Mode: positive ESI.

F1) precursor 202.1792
81.0703|26;
84.0796|185 C5H10N+;
85.0264|34;
85.0626|84;
93.0165|31;
95.0861|28;
98.9741|47;
102.0906|999 C5H12NO+;
103.0944|71;
116.9844|25;
123.1157|70 C9H15+ (C2H9NO2 lost);
131.0012|97;
149.0094|58;
202.1790|365 C11H24NO2+ (precursor)
Result: Tentatively 4-Hydroxy-1-(2-hydroxyethyl)-2,2,6,6-tetramethylpiperidine, CC1(C)CC(O)CC(C)(C)N1CCO (C11H23NO2, [M+H]+). Class: Piperidines. A better scan would help confirm this. (p = 0.51). Elutes at 0.2 min.
Candidates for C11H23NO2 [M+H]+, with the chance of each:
4-Hydroxy-1-(2-hydroxyethyl)-2,2,6,6-tetramethylpiperidine, CC1(C)CC(O)CC(C)(C)N1CCO, p=51%
2,2-diethyl-1-hydroxy-6,6-dimethylpiperidin-4-ol, CCC1(CC)CC(O)CC(C)(C)N1O, p=4%
1-(2-hydroxyethyl)-2,2,5,6-tetramethylpiperidin-4-ol, CC1C(O)CC(C)(C)N(CCO)C1C, p=3%
1-(1-hydroxyethyl)-2,2,6,6-tetramethylpiperidin-4-ol, CC(O)N1C(C)(C)CC(O)CC1(C)C, p=3%
1-hydroxy-2,2,6-trimethyl-6-propylpiperidin-4-ol, CCCC1(C)CC(O)CC(C)(C)N1O, p=3%
something else, p=36%

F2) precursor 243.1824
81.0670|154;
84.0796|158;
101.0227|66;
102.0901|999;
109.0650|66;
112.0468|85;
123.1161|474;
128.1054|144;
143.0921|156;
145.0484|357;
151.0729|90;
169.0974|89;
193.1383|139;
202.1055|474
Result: Small ions: 84.0796 C5H10N+. Commonly read as 84.0796 (lysine or pipecolate immonium), though other structures fit. No formula scored well. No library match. Elutes at 0.2 min.

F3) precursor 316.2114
85.0632|98;
99.0418|129;
102.0900|148 C5H12NO+;
105.0309|119;
115.0372|145;
136.0596|320 C4H10NO4+;
144.0651|104 C6H10NO3+;
149.0592|378 C9H9O2+;
159.0624|320;
176.0865|85;
216.1221|999 C10H18NO4+;
217.1253|161;
225.1098|94;
316.2119|280 C16H30NO5+ (precursor)
Result: Ion C16H30NO5+, likely [M+H]+ of C16H29NO5; structure open. A better scan would help confirm this. (p = 0.76). Elutes at 0.3 min.
Candidates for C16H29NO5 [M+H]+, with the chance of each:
C=C(CC(=O)OC)OOCCN1C(C)(C)CC(O)CC1(C)C, p=15%
COC(=O)CCC(=O)OCCN1C(C)(C)CC(O)CC1(C)C, p=14%
something else, p=71%

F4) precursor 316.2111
85.0637|83 C5H9O+;
99.0425|143 C5H7O2+;
102.0918|186 C5H12NO+;
105.0324|44 C7H5O+;
115.0383|141 C5H7O3+;
123.1160|109 C9H15+;
144.0631|47;
149.0586|137 C9H9O2+;
159.0637|509 C7H11O4+;
160.0682|74;
176.0919|250 C7H14NO4+;
216.1219|999 C10H18NO4+;
217.1268|219;
316.2119|253 C16H30NO5+ (precursor)
Result: Tentatively COC(=O)CCC(=O)OCCN1C(C)(C)CC(O)CC1(C)C (C16H29NO5, [M+H]+). (p = 0.53). Elutes at 1.6 min.
Candidates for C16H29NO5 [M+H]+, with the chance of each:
COC(=O)CCC(=O)OCCN1C(C)(C)CC(O)CC1(C)C, p=53%
C=C(CC(=O)OC)OOCCN1C(C)(C)CC(O)CC1(C)C, p=6%
COC(=O)CCC(=O)OCCN1C(C)(C)CCC(O)C1(C)C, p=3%
something else, p=38%

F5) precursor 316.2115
81.0691|76 C6H9+;
84.0799|88;
87.0449|21;
102.0902|999;
103.0929|86;
105.0318|53;
115.0368|67;
123.1148|295;
124.1178|42;
128.1051|71;
129.1095|18;
149.0574|64;
182.9859|20;
316.2121|146 C16H30NO5+ (precursor)
Result: Best ion formula, uncertain: C16H30NO5+. A better scan would help confirm this. (p = 0.84). Elutes at 2.2 min.

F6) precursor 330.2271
81.0678|72;
103.0533|230 C8H7+;
111.0771|81;
115.0375|72 C5H7O3+;
116.1059|999 C6H14NO+;
117.1075|100;
121.0630|532;
123.1157|233 C9H15+;
142.1260|112;
149.0587|197 C9H9O2+;
181.0428|75;
199.0566|72;
219.9859|73;
330.2291|151 C17H32NO5+ (precursor)
Result: Ion C17H32NO5+, likely [M+H]+ of C17H31NO5; structure open. Class: Fatty Acyls. A better scan would help confirm this. (p = 0.83). Elutes at 2.6 min.
Candidates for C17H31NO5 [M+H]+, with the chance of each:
CCOC(=O)CCC(=O)OC1CC(C)(C)N(CCO)C(C)(C)C1 (in silico), p=16%
CCOC(=O)CCC(=O)OC(C)N1C(C)(C)CC(O)CC1(C)C, p=3%
something else, p=81%

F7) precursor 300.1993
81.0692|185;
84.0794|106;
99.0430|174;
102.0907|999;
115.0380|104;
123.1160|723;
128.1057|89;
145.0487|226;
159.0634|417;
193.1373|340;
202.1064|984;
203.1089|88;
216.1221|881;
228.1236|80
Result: Probably not a sample metabolite as such: magnesium adduct ion, MgC12H31NO4Na+. (p = 0.56). Elutes at 2.6 min.

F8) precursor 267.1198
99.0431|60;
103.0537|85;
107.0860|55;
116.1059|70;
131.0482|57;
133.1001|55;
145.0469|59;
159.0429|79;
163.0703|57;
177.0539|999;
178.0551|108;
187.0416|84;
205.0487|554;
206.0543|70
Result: Best ion formula, uncertain: C12H20NaO5+. This ion alone may not settle the call. Elutes at 2.7 min.

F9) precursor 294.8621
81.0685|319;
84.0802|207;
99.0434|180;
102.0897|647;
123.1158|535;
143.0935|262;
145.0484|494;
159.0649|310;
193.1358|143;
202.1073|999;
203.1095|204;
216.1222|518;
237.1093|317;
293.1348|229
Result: Small ions: 84.0802 C5H10N+. Commonly read as 84.0802 (lysine or pipecolate immonium), though other structures fit. No formula scored well. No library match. Elutes at 2.7 min.

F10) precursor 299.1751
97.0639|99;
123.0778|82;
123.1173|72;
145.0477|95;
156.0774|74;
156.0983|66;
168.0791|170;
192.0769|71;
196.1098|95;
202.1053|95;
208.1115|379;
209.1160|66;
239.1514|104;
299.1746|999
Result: The ion is C18H23N2O2+. Elutes at 2.7 min.

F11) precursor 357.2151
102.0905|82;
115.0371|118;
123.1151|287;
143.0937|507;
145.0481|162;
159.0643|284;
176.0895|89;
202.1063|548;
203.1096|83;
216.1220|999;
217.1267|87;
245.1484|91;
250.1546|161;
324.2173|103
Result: Probably not a sample metabolite as such: magnesium adduct ion, MgC17H34N2O2Cl+. (p = 0.51). Elutes at 2.9 min.

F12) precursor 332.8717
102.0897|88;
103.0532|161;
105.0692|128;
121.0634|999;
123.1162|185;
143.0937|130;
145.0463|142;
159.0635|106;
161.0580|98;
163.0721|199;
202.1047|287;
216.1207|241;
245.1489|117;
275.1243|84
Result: Small ions: 123.1162 C9H15+. No formula scored well. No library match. Elutes at 3.0 min.

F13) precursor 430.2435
81.0698|34;
84.0800|43 C5H10N+ tetrahydropyridinium (piperidine type);
99.0430|71 C5H7O2+;
102.0900|81 C5H12NO+;
115.0380|130 C5H7O3+;
123.1157|219 C9H15+;
124.1191|20;
159.0640|396 C7H11O4+;
160.0678|34;
176.0909|51 C7H14NO4+;
216.1227|999 C10H18NO4+;
217.1249|128;
242.1377|75 C12H20NO4+;
430.2434|111 C21H36NO8+ (precursor)
Result: [M+H]+ of C21H35NO8, probably COC(=O)CCC(=O)OCCN1C(C)(C)CC(OC(=O)CCC(=O)OC)CC1(C)C. Class: Carboxylic acids and derivatives. (p = 0.78). Elutes at 3.0 min.
Candidates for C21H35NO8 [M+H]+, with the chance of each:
COC(=O)CCC(=O)OCCN1C(C)(C)CC(OC(=O)CCC(=O)OC)CC1(C)C, p=78%
something else, p=22%

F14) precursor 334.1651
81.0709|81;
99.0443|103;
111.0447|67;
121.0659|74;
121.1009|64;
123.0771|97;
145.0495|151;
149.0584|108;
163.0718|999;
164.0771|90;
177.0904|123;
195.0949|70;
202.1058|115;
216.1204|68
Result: Ion C18H24NO5+, likely [M+H]+ of C18H23NO5; structure open. Much of the strong signal is not assigned to this ion. Elutes at 3.0 min.

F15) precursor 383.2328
182.0876|33;
195.1037|33;
209.0819|32;
236.1324|55;
275.1536|54;
290.1786|175;
291.1776|50;
305.2020|293 C21H25N2+ (C2H6O3 lost);
306.2042|93;
314.1614|999;
315.1659|195;
316.1678|39;
365.2209|48 C23H29N2O2+ (H2O lost);
367.1371|60
Result: Ion C23H31N2O3+, likely [M+H]+ of C23H30N2O3; structure open. (p = 0.84). Elutes at 3.2 min.
Candidates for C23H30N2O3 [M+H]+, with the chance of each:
C=CC(C)(C)c1[nH]c2cccc3c2c1CC1N(C)CC(C)C(OC(C)=O)C31O (in silico), p=17%
something else, p=83%

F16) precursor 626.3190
112.0745|220 C6H10NO+;
135.0428|197 C8H7O2+;
140.0693|635 C7H10NO2+;
141.1010|267 C7H13N2O+;
169.0961|820 C8H13N2O2+;
209.1280|337 C11H17N2O2+;
218.0796|221 C12H12NO3+;
241.1540|228 C12H21N2O3+;
243.1129|176 C14H15N2O2+;
261.1233|269 C14H17N2O3+;
280.1655|999 C14H22N3O3+;
281.1692|171;
289.1179|579 C15H17N2O4+;
386.1719|184
Result: Ion C32H44N5O8+, likely [M+H]+ of C32H43N5O8; structure open. Class: Peptidomimetics. (p = 0.79). Elutes at 3.9 min.

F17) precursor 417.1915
111.0781|110;
123.0796|143 C8H11O+;
201.0918|117 C13H13O2+;
207.0998|696 C12H15O3+;
208.1060|361;
259.1314|801 C16H19O3+;
260.1420|124;
325.9757|231;
327.9696|110;
331.1178|999 C18H19O6+ (C5H10O lost);
332.1218|171;
340.9981|555;
341.9957|108;
342.9926|290
Result: Best ion formula, uncertain: C23H29O7+. (p = 0.53). Elutes at 3.9 min.

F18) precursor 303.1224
95.0860|26;
97.0653|38;
103.0514|32;
123.1128|29;
131.0474|42;
159.0431|449 C10H7O2+;
160.0489|34;
169.0852|39;
177.0536|302 C10H9O3+;
178.0580|31;
179.0708|46 C10H11O3+;
195.0631|49 C10H11O4+;
207.0645|999 C11H11O4+ (C6H8O lost);
208.0678|91
Result: [M+H-H2O]+ of C17H20O6, probably mycophenolic acid, COc1c(C)c2c(c(O)c1CC=C(C)CCC(=O)O)C(=O)OC2. (p = 0.87). Elutes at 4.0 min.
Candidates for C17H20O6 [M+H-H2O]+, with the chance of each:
mycophenolic acid, COc1c(C)c2c(c(O)c1CC=C(C)CCC(=O)O)C(=O)OC2, p=87%
COc1c(C)c2c(c(O)c1CC=C(C)CCC(=O)O)CC(=O)O2, p=3%
something else, p=10%

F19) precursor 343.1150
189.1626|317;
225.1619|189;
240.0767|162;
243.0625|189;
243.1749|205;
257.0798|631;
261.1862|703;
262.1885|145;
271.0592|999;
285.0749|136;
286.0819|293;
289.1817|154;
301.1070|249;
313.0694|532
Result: Best ion formula, uncertain: C17H20NaO6+. A better scan would help confirm this. Elutes at 4.0 min.

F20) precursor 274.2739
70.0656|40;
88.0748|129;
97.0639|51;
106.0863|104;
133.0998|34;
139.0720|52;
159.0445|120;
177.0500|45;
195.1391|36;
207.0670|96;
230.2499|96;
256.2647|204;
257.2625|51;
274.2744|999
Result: [M+H]+ of C16H35NO2; a weak lead is Lauryldiethanolamine, CCCCCCCCCCCCN(CCO)CCO or something close to it. Elutes at 4.1 min.

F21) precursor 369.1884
99.0786|137;
119.0845|244 C9H11+;
121.0990|146;
123.0800|137 C8H11O+;
133.1023|237;
163.0358|170 C7H8NaO3+;
173.1319|999 C13H17+;
175.1472|937 C13H19+;
176.1514|165;
191.1798|441 C14H23+;
227.1820|276;
245.1917|234;
273.1845|251;
291.1940|151 C16H28NaO3+ (CH2O4 lost)
Result: [M+Na]+ of C17H30O7; a weak lead is 3-Hydroxytetradecane-1,3,4-tricarboxylate, CCCCCCCCCCC(C(=O)O)C(O)(CCC(=O)O)C(=O)O or something close to it. This ion alone may not settle the call. (p = 0.52). Elutes at 4.4 min.

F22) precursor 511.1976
121.0610|123;
123.0428|128;
123.0792|145 C8H11O+;
135.0432|388 C8H7O2+;
177.0559|85;
179.0680|96;
187.1110|90 C13H15O+;
203.1042|88;
217.0481|120 C12H9O4+;
231.0641|886 C13H11O4+;
232.0695|130;
271.0600|327 C15H11O5+;
283.1089|94 C21H15O+;
511.1981|999 C28H31O9+ (precursor)
Result: Ion C28H31O9+, likely [M+H]+ of C28H30O9; structure open. A better scan would help confirm this. (p = 0.90). Elutes at 4.4 min.
Candidates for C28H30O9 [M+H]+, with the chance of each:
Terreulactone A, COc1ccc(-c2cc3c(c(=O)o2)CC2(O)C(C)(CCC45OC(=O)C(OC)(C(=O)C24C)C5(C)C)O3)cc1, p=31%
Millmerranone E, COc1ccc(-c2cc3c(c(=O)o2)CC2(O)C(C)(CCC4(O)C(C)(C)C5=C(OCO5)C(=O)C24C)O3)cc1, p=21%
something else, p=48%

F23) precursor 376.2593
125.0699|36 C6H9N2O+;
208.1429|63 C11H18N3O+;
209.1275|221 C11H17N2O2+;
210.1301|26;
218.1283|85 C12H16N3O+;
219.1147|25;
275.1743|128 C16H23N2O2+;
292.2013|293 C16H26N3O2+ (C5H8O lost);
293.1870|183;
294.1875|30;
302.1863|325 C17H24N3O2+ (C4H10O lost);
303.1895|74;
358.2494|34 C21H32N3O2+ (H2O lost);
376.2591|999 C21H34N3O3+ (precursor)
Result: [M+H]+ of C21H33N3O3, probably CC(C)(C)C(=O)Nc1cc(NC(=O)C(C)(C)C)cc(NC(=O)C(C)(C)C)c1. (p = 0.71). Elutes at 4.4 min.
Candidates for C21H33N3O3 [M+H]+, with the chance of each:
CC(C)(C)C(=O)Nc1cc(NC(=O)C(C)(C)C)cc(NC(=O)C(C)(C)C)c1, p=71%
something else, p=29%

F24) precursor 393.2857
123.0799|27;
139.0061|36;
209.0743|22;
209.1249|38;
223.0923|22;
237.1090|28;
292.2003|83 C16H26N3O2+;
293.1887|63;
302.1852|147;
303.1893|22;
335.1449|22;
376.2598|999 C21H34N3O3+ (NH3 lost);
377.2626|206;
391.2120|23
Result: Tentatively CC(C)(C)C(=O)Nc1cc(NC(=O)C(C)(C)C)cc(NC(=O)C(C)(C)C)c1 (C21H33N3O3, [M+NH4]+). Class: Benzene and substituted derivatives. (p = 0.66). Elutes at 4.4 min.
Candidates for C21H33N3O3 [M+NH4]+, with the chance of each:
CC(C)(C)C(=O)Nc1cc(NC(=O)C(C)(C)C)cc(NC(=O)C(C)(C)C)c1, p=66%
N-[3,5-bis(2-methylbutanoylamino)phenyl]-2-methylbutanamide, CCC(C)C(=O)Nc1cc(NC(=O)C(C)CC)cc(NC(=O)C(C)CC)c1, p=5%
something else, p=29%

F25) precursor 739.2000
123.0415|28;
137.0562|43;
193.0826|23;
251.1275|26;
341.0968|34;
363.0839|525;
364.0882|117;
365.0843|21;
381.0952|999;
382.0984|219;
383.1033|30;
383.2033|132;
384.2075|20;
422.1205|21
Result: Ranked ion formulas (unconfirmed): C38H36NaO14+, score 0.10. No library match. Elutes at 4.6 min.

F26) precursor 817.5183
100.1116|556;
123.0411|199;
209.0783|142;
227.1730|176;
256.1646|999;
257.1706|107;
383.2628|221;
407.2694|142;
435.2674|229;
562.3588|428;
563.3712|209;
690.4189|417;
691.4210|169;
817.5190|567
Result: Small ions: 100.1116 C6H14N+. No formula scored well. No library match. Elutes at 4.7 min.

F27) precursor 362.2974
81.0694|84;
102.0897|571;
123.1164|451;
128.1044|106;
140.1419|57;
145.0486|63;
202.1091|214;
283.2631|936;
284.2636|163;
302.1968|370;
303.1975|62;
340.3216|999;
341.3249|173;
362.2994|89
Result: Small ions: 140.1419 C9H18N+, 123.1164 C9H15+, 81.0694 C6H9+. No formula scored well. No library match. Elutes at 4.8 min.

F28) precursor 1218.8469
181.0833|39 C6H9N6O+;
222.1489|98 C13H20NO2+;
435.2939|48;
564.3660|68;
631.4093|109;
649.4185|134;
650.4199|62;
762.5010|115;
763.5093|57;
875.5938|39;
876.5721|32;
960.6302|51;
1045.6951|33;
1218.8452|999 C62H112N11O13+ (precursor)
Result: The ion is C62H112N11O13+. (p = 0.99). Elutes at 4.9 min.

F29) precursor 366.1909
95.0862|49 C7H11+;
123.0792|120 C8H11O+;
138.0175|999 C6H4NO3+;
138.0900|292 C8H12NO+;
139.0205|90;
156.0279|65 C6H6NO4+;
198.1116|51 C10H16NO3+;
206.0820|51 C11H12NO3+;
224.0911|202 C11H14NO4+;
234.0776|93;
234.1117|246 C13H16NO3+;
242.1015|153 C11H16NO5+;
270.0992|42;
320.1864|45 C18H26NO4+ (CH2O2 lost)
Result: Best ion formula, uncertain: C19H28NO6+. (p = 0.70). Elutes at 4.9 min.
Candidates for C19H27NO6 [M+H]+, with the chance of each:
Harzianic acid, CCCC=CC=CC(O)=C1C(=O)C(CC(O)(C(=O)O)C(C)C)N(C)C1=O, p=32%
CCCC=CC=CC(O)=C1C(=O)NC(CC(O)(C(=O)O)C(C)CC)C1=O (in silico), p=6%
something else, p=62%

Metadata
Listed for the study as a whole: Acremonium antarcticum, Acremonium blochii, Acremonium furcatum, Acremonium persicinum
Mass spectrometer: impact HD
Preparation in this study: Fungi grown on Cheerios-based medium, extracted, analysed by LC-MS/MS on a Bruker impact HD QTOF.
Method: LC-MS/MS, Bruker impact HD
Medium: Cheerios-based medium
Title: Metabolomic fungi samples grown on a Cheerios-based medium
Tags: Metabolomic, fungi, Microbes, Cheerios
Accession: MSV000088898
